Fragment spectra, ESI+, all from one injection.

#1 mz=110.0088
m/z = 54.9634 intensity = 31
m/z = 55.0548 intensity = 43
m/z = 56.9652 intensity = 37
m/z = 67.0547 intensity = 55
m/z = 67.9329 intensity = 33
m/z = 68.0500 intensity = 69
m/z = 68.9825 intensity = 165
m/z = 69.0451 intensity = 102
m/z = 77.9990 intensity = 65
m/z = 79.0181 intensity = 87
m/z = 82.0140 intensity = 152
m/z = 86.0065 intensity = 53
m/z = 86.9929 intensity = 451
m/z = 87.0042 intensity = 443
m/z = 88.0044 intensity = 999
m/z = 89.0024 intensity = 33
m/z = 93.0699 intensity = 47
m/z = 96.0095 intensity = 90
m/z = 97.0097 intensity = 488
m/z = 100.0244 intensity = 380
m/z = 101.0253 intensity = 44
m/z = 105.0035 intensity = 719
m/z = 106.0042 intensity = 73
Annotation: Reads as magnesium adduct ion (MgC3H4NO2+). This scan alone may not settle the call. (p = 0.94). Observed at 3.2 min.

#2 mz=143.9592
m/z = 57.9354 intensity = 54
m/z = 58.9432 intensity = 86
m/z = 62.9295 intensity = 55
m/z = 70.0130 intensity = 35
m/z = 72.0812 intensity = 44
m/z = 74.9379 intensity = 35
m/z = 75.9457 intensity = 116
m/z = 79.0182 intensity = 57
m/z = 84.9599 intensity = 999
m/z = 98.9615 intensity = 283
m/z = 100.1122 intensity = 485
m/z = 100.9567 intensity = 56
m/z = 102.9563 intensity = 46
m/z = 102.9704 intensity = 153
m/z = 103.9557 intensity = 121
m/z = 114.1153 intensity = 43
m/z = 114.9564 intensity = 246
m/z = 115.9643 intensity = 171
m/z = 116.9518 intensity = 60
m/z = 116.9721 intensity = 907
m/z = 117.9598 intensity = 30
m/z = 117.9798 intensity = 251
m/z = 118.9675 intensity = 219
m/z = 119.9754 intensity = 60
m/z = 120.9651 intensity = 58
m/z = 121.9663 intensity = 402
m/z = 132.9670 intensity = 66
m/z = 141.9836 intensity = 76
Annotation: Reads as inorganic or metal-containing ion. (p = 0.80). Observed at 3.4 min.

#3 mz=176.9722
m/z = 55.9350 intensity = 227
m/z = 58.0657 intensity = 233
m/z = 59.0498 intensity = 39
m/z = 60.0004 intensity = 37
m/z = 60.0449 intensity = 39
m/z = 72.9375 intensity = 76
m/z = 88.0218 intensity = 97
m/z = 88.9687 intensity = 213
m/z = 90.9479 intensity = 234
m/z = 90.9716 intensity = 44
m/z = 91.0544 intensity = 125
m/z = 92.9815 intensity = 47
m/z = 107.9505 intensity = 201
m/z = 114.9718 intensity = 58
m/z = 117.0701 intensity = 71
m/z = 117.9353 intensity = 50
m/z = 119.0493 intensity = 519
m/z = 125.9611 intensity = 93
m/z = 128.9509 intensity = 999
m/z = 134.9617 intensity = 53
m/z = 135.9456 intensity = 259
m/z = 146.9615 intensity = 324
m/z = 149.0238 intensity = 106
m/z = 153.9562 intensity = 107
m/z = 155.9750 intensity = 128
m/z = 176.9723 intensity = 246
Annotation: Reads as inorganic or metal-containing ion. (p = 0.80). Observed at 3.4 min.

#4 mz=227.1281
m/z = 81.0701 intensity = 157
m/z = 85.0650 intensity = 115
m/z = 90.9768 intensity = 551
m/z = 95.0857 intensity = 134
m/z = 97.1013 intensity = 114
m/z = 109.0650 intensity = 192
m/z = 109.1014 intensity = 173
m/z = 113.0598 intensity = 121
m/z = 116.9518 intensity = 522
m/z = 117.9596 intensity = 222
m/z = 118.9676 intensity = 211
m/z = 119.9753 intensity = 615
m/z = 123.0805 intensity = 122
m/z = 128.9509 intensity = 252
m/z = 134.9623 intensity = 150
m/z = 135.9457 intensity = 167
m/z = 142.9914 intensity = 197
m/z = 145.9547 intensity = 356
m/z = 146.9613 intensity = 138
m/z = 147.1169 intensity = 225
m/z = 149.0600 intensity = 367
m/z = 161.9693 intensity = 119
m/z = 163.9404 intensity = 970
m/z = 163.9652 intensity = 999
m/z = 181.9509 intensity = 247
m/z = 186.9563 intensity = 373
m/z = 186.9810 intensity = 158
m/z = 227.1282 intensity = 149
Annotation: Composition C12H19O4+; not identified further. This scan alone may not settle the call. Much of the strong signal is not assigned to this ion. Observed at 3.4 min.

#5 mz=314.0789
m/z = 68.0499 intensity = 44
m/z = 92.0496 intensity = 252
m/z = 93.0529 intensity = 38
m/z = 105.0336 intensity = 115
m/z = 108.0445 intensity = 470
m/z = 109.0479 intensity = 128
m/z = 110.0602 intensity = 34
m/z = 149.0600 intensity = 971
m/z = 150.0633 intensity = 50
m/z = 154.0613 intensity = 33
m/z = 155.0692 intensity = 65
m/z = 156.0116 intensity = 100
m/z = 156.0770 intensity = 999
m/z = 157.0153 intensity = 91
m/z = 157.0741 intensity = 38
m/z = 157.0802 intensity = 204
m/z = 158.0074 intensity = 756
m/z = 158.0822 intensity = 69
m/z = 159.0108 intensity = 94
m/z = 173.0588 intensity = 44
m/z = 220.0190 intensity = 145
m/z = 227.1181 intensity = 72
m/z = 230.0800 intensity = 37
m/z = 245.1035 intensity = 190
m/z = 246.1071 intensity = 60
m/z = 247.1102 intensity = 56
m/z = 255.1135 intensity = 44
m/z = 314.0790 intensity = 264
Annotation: Small ions: 156.0770 C6H10N3O2+, 108.0445 C6H6NO+, 92.0496 C6H6N+. Formula: undetermined. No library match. Observed at 3.3 min.

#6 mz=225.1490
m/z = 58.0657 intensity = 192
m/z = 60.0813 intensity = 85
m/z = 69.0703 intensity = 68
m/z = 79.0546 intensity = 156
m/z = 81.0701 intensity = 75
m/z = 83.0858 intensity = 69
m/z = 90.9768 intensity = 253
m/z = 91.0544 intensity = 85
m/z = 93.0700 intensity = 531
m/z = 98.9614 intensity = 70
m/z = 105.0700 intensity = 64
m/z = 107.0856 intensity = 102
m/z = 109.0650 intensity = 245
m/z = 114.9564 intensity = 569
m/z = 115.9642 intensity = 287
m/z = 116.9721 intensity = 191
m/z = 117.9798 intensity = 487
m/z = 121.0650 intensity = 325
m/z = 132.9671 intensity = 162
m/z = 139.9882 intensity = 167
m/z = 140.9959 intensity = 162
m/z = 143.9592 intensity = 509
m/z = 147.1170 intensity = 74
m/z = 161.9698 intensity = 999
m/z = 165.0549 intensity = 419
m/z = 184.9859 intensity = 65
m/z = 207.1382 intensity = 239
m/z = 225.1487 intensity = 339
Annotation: Composition C13H21O3+; not identified further. This scan alone may not settle the call. Much of the strong signal is not assigned to this ion. Observed at 3.4 min.

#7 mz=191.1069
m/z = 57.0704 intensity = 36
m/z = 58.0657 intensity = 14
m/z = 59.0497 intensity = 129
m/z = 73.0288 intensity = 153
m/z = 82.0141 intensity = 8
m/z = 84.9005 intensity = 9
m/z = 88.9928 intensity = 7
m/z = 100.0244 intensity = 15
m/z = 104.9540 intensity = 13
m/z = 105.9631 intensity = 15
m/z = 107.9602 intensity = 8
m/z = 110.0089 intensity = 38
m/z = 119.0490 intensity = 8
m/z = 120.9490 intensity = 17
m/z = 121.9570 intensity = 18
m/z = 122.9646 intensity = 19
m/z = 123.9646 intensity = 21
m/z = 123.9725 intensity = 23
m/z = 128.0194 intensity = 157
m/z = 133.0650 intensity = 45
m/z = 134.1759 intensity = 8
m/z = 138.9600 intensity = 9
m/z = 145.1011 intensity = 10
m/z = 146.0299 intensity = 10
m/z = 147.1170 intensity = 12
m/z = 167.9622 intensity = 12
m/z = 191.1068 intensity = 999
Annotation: Ion formula probably C12H15O2+. (p = 0.66). Observed at 3.5 min.
Peak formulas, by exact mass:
- 191.1068 C12H15O2+ (precursor)
- 147.1170 C11H15+ (CO2 lost)
- 145.1011 C11H13+ (CH2O2 lost)
- 133.0650 C9H9O+ (C3H6O lost)
- 119.0490 C8H7O+ (C4H8O lost)
- 73.0288 C3H5O2+ (C9H10 lost)
- 59.0497 C3H7O+ (C9H8O lost)
- 57.0704 C4H9+ (C8H6O2 lost)

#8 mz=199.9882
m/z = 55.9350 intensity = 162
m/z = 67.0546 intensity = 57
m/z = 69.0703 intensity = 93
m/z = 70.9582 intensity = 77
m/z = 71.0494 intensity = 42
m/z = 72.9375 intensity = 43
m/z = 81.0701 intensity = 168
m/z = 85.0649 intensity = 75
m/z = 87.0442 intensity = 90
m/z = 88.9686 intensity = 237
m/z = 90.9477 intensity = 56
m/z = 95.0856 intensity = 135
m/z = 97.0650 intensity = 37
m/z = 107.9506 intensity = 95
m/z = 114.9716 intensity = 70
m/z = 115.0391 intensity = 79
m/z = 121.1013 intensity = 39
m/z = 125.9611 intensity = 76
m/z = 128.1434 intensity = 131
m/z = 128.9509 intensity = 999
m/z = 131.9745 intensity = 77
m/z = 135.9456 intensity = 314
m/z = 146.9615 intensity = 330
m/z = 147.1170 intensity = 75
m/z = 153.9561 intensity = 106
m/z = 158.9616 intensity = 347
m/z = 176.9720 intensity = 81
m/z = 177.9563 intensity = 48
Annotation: Reads as inorganic or metal-containing ion. (p = 0.80). Observed at 3.3 min.

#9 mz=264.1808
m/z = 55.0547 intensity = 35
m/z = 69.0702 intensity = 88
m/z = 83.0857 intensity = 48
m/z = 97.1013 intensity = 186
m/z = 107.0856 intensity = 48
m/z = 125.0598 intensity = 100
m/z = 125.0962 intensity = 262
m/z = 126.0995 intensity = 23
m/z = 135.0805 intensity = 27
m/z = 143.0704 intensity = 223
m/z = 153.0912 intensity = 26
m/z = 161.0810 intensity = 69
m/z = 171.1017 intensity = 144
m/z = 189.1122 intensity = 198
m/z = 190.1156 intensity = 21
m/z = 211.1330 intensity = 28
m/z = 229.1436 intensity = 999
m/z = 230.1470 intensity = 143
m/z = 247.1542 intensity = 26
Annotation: Tentatively 9-(3-hydroxypropoxy)-9-oxononanoic acid, O=C(O)CCCCCCCC(=O)OCCCO or a related isomer (C12H22O5, [M+NH4]+). (p = 0.52). Observed at 3.2 min.
Peak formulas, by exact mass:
- 229.1436 C12H21O4+ (H2O + NH3 lost)
- 189.1122 C9H17O4+ (C3H9NO lost)
- 171.1017 C9H15O3+ (C3H11NO2 lost)
- 161.0810 C7H13O4+ (C5H13NO lost)
- 143.0704 C7H11O3+ (C5H15NO2 lost)
- 125.0962 C8H13O+ (C4H13NO4 lost)
- 125.0598 C7H9O2+ (C5H17NO3 lost)
- 107.0856 C8H11+ (C4H15NO5 lost)
- 97.1013 C7H13+ (C5H13NO5 lost)
- 83.0857 C6H11+ (C6H15NO5 lost)
- 69.0702 C5H9+ (C7H17NO5 lost)
Ranked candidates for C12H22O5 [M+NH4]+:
- 9-(3-hydroxypropoxy)-9-oxononanoic acid, O=C(O)CCCCCCCC(=O)OCCCO, p=0.31
- 9-(2-hydroxypropoxy)-9-oxononanoic acid, CC(O)COC(=O)CCCCCCCC(=O)O, p=0.19
- something else, p=0.50

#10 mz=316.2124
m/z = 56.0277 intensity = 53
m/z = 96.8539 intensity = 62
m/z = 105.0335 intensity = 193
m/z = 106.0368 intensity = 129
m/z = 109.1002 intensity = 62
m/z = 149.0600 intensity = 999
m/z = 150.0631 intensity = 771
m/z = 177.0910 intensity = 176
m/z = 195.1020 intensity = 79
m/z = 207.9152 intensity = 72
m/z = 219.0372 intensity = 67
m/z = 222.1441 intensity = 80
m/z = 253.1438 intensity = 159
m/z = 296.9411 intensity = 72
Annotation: Ion formula probably C16H30NO5+. (p = 0.73). Observed at 3.3 min.
Peak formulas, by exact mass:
- 253.1438 C14H21O4+ (C2H9NO lost)
- 149.0600 C9H9O2+ (C7H21NO3 lost)
- 105.0335 C7H5O+

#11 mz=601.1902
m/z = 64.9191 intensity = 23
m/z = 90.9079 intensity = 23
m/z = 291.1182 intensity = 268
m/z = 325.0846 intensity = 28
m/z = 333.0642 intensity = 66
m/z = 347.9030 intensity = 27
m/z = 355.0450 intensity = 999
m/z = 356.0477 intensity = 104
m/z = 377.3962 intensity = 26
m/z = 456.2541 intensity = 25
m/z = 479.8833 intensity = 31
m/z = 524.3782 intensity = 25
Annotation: Ion formula probably C26H42KO9S2+. This ion alone may not settle the call. (p = 0.77). Observed at 3.2 min.
Peak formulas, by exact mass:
- 355.0450 C14H20KO4S2+
- 333.0642 C13H17O8S+

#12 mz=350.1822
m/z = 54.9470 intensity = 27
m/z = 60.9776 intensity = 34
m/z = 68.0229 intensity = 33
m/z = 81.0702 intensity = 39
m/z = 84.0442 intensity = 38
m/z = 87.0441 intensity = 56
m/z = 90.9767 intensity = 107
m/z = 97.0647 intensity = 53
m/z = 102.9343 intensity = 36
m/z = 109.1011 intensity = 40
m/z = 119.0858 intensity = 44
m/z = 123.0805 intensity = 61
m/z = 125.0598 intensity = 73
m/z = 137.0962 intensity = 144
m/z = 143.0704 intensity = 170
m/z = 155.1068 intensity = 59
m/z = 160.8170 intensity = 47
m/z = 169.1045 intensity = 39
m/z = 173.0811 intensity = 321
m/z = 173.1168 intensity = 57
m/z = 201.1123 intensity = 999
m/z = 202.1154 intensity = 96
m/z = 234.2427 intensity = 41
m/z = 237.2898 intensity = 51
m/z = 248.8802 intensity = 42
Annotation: Ion C15H28NO8+, likely [M+NH4]+ of C15H24O8; structure open. This scan alone may not settle the call. (p = 0.81). Observed at 3.3 min.
Peak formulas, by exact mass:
- 201.1123 C10H17O4+ (C5H11NO4 lost)
- 173.1168 C9H17O3+ (C6H11NO5 lost)
- 173.0811 C8H13O4+ (C7H15NO4 lost)
- 155.1068 C9H15O2+ (C6H13NO6 lost)
- 143.0704 C7H11O3+
- 137.0962 C9H13O+
- 125.0598 C7H9O2+
- 123.0805 C8H11O+
- 119.0858 C9H11+
- 97.0647 C6H9O+
- 87.0441 C4H7O2+
Ranked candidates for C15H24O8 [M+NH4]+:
- CC(C)(COC(=O)CCCC(=O)O)COC(=O)CCCC(=O)O (in silico), p=0.08
- COC(=O)CCC(=O)OCC(C)(C)COC(=O)CCC(=O)OC (in silico), p=0.03
- something else, p=0.89

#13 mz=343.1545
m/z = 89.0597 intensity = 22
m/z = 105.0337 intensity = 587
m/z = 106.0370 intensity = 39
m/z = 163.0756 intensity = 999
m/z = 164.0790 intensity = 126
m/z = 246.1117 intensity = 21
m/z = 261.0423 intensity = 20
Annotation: Tentatively Di(propylene glycol) dibenzoate, CC(COCC(C)OC(=O)c1ccccc1)OC(=O)c1ccccc1 or a related isomer (C20H22O5, [M+H]+). This scan alone may not settle the call. (p = 0.66). Observed at 3.3 min.
Peak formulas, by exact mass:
- 163.0756 C10H11O2+ (C10H12O3 lost)
- 105.0337 C7H5O+
Ranked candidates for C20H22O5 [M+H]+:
- Di(propylene glycol) dibenzoate, CC(COCC(C)OC(=O)c1ccccc1)OC(=O)c1ccccc1, p=0.39
- 2-(2-benzoyloxypropoxy)propyl benzoate, CC(COC(=O)c1ccccc1)OCC(C)OC(=O)c1ccccc1, p=0.20
- 3-(3-benzoyloxypropoxy)propyl benzoate, O=C(OCCCOCCCOC(=O)c1ccccc1)c1ccccc1, p=0.09
- something else, p=0.32

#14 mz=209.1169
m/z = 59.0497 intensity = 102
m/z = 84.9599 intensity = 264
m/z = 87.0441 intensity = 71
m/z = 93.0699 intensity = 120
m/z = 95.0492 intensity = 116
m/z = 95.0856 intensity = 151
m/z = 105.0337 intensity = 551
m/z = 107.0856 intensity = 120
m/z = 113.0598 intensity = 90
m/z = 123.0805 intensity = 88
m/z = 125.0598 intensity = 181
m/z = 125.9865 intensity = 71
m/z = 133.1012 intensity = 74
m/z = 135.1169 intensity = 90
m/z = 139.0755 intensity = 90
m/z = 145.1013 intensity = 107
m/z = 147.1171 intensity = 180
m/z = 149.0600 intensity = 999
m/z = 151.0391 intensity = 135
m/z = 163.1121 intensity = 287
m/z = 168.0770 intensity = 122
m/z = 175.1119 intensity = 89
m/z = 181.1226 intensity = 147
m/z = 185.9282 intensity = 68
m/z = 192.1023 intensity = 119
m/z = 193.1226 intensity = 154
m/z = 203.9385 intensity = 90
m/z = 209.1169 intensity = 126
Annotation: Ion C12H17O3+, likely [M+H]+ of C12H16O3; structure open. (p = 0.87). Observed at 3.3 min.
Peak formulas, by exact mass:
- 209.1169 C12H17O3+ (precursor)
- 181.1226 C11H17O2+ (CO lost)
- 163.1121 C11H15O+ (CH2O2 lost)
- 151.0391 C8H7O3+ (C4H10 lost)
- 149.0600 C9H9O2+ (C3H8O lost)
- 147.1171 C11H15+ (CH2O3 lost)
- 145.1013 C11H13+ (CH2O2 + H2O lost)
- 139.0755 C8H11O2+ (C4H6O lost)
- 135.1169 C10H15+ (C2H2O3 lost)
- 133.1012 C10H13+ (C2H4O3 lost)
- 125.0598 C7H9O2+ (C5H8O lost)
- 123.0805 C8H11O+ (C4H6O2 lost)
- 113.0598 C6H9O2+ (C6H8O lost)
- 107.0856 C8H11+ (C4H6O3 lost)
- 105.0337 C7H5O+ (C5H12O2 lost)
- 95.0856 C7H11+ (C5H6O3 lost)
- 95.0492 C6H7O+ (C6H10O2 lost)
- 93.0699 C7H9+ (C5H8O3 lost)
- 87.0441 C4H7O2+ (C8H10O lost)
- 59.0497 C3H7O+ (C9H10O2 lost)

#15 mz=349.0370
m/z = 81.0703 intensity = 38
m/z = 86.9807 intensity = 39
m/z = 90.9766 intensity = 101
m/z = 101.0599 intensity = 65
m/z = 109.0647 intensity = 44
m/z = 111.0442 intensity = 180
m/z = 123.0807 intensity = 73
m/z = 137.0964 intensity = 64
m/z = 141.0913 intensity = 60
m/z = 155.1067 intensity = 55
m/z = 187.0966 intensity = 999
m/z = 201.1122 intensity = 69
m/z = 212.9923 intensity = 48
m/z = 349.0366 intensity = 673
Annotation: Composition C12H14KN4O4S+; not identified further. This ion alone may not settle the call. Observed at 3.2 min.

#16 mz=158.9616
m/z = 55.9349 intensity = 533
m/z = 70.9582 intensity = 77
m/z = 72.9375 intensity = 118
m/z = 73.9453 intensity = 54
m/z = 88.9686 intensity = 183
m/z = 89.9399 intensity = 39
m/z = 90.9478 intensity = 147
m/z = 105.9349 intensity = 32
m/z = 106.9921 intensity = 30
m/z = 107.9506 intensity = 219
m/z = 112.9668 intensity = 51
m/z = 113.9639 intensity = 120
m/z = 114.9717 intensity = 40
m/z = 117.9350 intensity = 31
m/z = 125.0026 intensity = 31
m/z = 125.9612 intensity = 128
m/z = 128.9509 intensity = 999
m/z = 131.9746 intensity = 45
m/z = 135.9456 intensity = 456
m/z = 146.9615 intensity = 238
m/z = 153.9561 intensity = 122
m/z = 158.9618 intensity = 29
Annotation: Reads as inorganic or metal-containing ion. (p = 0.80). Observed at 3.5 min.

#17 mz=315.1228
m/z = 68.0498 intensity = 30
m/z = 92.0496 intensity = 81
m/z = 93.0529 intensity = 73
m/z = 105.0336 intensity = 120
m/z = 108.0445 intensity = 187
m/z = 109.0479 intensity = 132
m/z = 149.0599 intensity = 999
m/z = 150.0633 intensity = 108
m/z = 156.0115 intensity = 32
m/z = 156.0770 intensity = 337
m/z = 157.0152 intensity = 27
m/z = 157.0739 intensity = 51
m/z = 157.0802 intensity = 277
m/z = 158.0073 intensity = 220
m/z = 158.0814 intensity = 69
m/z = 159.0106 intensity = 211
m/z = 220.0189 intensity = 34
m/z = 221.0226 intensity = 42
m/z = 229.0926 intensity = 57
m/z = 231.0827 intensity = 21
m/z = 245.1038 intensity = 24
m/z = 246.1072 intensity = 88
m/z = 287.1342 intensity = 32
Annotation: Ion C18H19O5+, likely [M+H]+ of C18H18O5; structure open. Observed at 3.2 min.

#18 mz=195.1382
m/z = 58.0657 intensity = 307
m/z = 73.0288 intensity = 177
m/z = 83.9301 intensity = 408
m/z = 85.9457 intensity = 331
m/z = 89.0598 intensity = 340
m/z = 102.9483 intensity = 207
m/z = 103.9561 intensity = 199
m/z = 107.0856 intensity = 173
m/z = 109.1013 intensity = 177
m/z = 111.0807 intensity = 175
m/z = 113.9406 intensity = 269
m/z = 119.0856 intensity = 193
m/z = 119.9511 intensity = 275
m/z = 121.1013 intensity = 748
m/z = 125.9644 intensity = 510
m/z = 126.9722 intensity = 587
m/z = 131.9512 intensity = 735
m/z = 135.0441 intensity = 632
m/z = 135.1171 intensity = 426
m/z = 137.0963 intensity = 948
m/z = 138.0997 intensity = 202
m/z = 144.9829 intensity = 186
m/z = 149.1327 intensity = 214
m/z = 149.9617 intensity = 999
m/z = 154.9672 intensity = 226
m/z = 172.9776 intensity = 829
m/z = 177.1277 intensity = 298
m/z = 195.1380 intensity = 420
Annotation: Ion C12H19O2+, likely [M+H]+ of C12H18O2; structure open. Much of the strong signal is not assigned to this ion. Observed at 3.5 min.

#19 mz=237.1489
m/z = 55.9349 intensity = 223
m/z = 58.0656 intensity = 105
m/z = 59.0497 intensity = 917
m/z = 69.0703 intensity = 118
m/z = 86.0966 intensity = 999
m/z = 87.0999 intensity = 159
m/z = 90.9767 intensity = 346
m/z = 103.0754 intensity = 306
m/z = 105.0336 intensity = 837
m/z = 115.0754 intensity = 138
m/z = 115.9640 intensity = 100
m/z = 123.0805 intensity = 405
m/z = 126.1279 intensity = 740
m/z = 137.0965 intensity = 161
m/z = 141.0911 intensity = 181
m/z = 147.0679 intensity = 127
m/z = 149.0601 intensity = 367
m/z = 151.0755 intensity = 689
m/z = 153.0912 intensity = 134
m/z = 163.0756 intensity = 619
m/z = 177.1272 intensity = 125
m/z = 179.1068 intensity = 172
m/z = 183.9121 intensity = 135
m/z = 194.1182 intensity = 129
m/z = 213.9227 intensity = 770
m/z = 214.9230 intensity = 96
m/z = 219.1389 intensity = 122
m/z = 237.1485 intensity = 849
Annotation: Mass differences fit H2O to 219.1389, C2H4O2 to 177.1272. Small ions: 153.0912 C9H13O2+, 141.0911 C8H13O2+, 137.0965 C9H13O+, 126.1279 C8H16N+, 123.0805 C8H11O+, 115.0754 C6H11O2+, 103.0754 C5H11O2+, 86.0966 C5H12N+, 69.0703 C5H9+, 59.0497 C3H7O+, 58.0656 C3H8N+. Formula: undetermined. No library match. Observed at 3.3 min.

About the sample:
Organism or sample type: Mus musculus
Instrument: Q Exactive
Method: C18 positive mode DDA Q Exactive
Material: serum
Title: Maternal Infant Mouse Antibiotics
